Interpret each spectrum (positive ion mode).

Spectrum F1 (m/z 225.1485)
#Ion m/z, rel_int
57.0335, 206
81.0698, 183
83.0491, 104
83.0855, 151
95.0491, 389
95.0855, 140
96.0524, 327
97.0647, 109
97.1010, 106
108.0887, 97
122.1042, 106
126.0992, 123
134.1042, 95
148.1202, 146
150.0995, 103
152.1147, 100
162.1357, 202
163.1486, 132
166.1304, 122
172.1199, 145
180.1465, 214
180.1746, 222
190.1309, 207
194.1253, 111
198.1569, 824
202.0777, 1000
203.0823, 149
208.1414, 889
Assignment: Likely formula C13H20O3 ([M+H]+, ion C13H21O3+). Some main peaks are unassigned, so the spectrum may be mixed. tR 7.9 min.

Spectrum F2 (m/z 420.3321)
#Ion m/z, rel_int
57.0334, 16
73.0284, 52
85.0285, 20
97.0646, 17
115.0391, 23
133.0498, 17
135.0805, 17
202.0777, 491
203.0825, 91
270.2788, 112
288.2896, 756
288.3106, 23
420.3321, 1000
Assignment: Neutral losses: C5H8O4 to 288.2896. Fragments with one fitting formula: 73.0284 C3H5O2+. Formula: undetermined. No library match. tR 8.3 min.

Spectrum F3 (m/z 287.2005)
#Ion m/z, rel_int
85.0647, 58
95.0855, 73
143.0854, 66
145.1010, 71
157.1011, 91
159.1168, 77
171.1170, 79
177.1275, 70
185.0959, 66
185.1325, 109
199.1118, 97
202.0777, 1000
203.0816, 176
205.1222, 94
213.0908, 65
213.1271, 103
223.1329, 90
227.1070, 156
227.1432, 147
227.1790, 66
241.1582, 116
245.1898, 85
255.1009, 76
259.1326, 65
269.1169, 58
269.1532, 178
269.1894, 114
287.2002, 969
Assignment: Best ion formula, uncertain: C19H27O2+. tR 8.6 min.

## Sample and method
Listed for the study as a whole: Synechococcus, environmental samples
Acquired on: Orbitrap Exploris 480
Study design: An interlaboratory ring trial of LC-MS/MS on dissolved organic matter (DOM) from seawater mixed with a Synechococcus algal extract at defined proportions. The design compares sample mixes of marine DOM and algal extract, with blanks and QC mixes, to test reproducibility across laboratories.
Sample: method: Pos mode, MS2, Orbitrap Exploris 480, C18; material: marine DOM extract only
Title: DOM Interlab Ring Trial LCMS - Lab 26
